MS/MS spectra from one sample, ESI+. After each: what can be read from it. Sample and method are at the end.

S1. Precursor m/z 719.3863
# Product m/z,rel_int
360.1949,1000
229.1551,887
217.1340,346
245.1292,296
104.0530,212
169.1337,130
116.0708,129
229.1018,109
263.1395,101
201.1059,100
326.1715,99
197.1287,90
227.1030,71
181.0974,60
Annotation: The ion at 360.1949 would be the monomer if this is a proton-bound dimer. Low-mass fragments fit 169.1337 C9H17N2O+, 116.0708 C5H10NO2+. Eluted at 2.1 min.

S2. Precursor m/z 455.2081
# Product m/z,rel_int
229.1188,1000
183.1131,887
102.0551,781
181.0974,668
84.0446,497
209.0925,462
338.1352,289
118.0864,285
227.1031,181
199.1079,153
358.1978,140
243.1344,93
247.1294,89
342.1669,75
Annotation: Low-mass fragments fit 118.0864 C5H12NO2+, 102.0551 C4H8NO2+, 84.0446 C4H6NO+. Eluted at 2.0 min.

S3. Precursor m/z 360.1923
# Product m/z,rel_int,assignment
217.1340,1000,C13H17N2O+
245.1289,443,C14H17N2O2+
116.0708,329,C5H10NO2+
263.1395,253,C14H19N2O3+ (loss of C5H7NO)
120.0810,210,C8H10N+
360.1924,107,C19H26N3O4+ (precursor)
247.1111,24,
Annotation: Likely Pro-Phe-Pro, O=C(NC(Cc1ccccc1)C(=O)N1CCCC1C(=O)O)C1CCCN1 or a close isomer (C19H25N3O4, [M+H]+). Confidence 0.74. Eluted at 2.0 min.
Candidates for C19H25N3O4 [M+H]+, with the chance of each: 0.74 Pro-Phe-Pro, O=C(NC(Cc1ccccc1)C(=O)N1CCCC1C(=O)O)C1CCCN1; 0.08 Phe-Pro-Pro, NC(Cc1ccccc1)C(=O)N1CCCC1C(=O)N1CCCC1C(=O)O; 0.18 none of these

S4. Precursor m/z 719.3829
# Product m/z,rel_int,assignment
229.1551,1000,C11H21N2O3+
360.1952,989,
104.0530,227,C4H10NS+
217.1339,172,C13H17N2O+
245.1291,162,C14H17N2O2+
201.1058,129,C9H17N2OS+
229.1022,125,
263.1393,88,C14H19N2O3+
181.0974,52,C9H13N2O2+
116.0708,44,C5H10NO2+
86.0966,31,
183.1492,24,
132.1022,24,
342.1846,24,
Annotation: Tentative composition C32H59N6O8S2+. This ion alone may not settle the call. Confidence 0.71. Eluted at 2.1 min.

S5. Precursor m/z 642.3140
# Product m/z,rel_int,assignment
212.1033,1000,C9H14N3O3+
327.1667,630,
341.1829,451,C15H25N4O5+
244.1296,446,
86.0967,302,C5H12N+
314.1718,208,
217.1180,192,C9H17N2O4+
84.0447,151,C4H6NO+
167.0821,144,C8H11N2O2+
184.1083,144,C8H14N3O2+
147.0766,143,C5H11N2O3+
301.1515,124,C12H21N4O5+
155.0817,123,C7H11N2O2+
130.0501,115,C5H8NO3+
Annotation: Composition C27H44N7O11+; not identified further. Class: Polypeptides. A better scan would help confirm this. Confidence 0.91. Eluted at 2.0 min.

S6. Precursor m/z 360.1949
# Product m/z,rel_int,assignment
229.1551,1000,C11H21N2O3+
104.0530,328,C4H10NS+
360.1952,215,C16H30N3O4S+ (precursor)
217.1340,172,C13H17N2O+
201.1059,115,C9H17N2OS+
229.1031,82,
245.1290,77,C14H17N2O2+
263.1394,75,C14H19N2O3+ (loss of C2H11NOS)
116.0708,58,C5H10NO2+
181.0974,55,C9H13N2O2+
86.0966,35,
120.0810,34,
183.1495,32,
132.1021,24,
Annotation: [M+H]+ of C16H29N3O4S; a weak lead is Met-Pro-Ile, CCC(C)C(NC(=O)C1CCCN1C(=O)C(N)CCSC)C(=O)O or something close to it. Confidence 0.50. Eluted at 2.1 min.
Candidates for C16H29N3O4S [M+H]+, with the chance of each: 0.14 Met-Pro-Ile, CCC(C)C(NC(=O)C1CCCN1C(=O)C(N)CCSC)C(=O)O; 0.14 Met-Pro-Leu, CSCCC(N)C(=O)N1CCCC1C(=O)NC(CC(C)C)C(=O)O; 0.72 none of these

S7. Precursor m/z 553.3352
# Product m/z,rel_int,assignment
244.1296,1000,C10H18N3O4+
147.0766,286,C5H11N2O3+
553.3350,182,C26H45N6O7+ (precursor)
211.1445,179,C11H19N2O2+
183.1495,138,C10H19N2O+
227.1029,68,C10H15N2O4+
130.0500,58,C5H8NO3+
343.1981,42,C15H27N4O5+
310.2127,33,
86.0966,32,
169.1337,30,
197.1287,26,
Annotation: [M+H]+ of C26H44N6O7; a weak lead is CC(C)CC(N)C(=O)N1CCCC1C(=O)NC(C(=O)N1CCCC1C(=O)NC(CCC(N)=O)C(=O)O)C(C)C or something close to it. Confidence 0.54. Eluted at 2.0 min.
Candidates for C26H44N6O7 [M+H]+, with the chance of each: 0.54 CC(C)CC(N)C(=O)N1CCCC1C(=O)NC(C(=O)N1CCCC1C(=O)NC(CCC(N)=O)C(=O)O)C(C)C; 0.07 CCC(C)C(N)C(=O)N1CCCC1C(=O)NC(C(=O)N1CCCC1C(=O)NC(CCC(N)=O)C(=O)O)C(C)C (in silico); 0.39 none of these

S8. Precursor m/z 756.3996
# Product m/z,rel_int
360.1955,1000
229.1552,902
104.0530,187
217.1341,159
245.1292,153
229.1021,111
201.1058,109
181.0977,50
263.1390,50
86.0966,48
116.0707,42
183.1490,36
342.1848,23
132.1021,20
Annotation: No confident match or formula. Eluted at 2.1 min.

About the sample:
Source: Bacillus subtilis
MS platform: Q Exactive
Preparation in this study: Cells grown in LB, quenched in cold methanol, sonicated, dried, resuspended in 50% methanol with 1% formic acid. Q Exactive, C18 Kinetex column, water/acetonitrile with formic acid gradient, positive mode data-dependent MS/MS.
Title: Bacillus-Fungus interaction IV
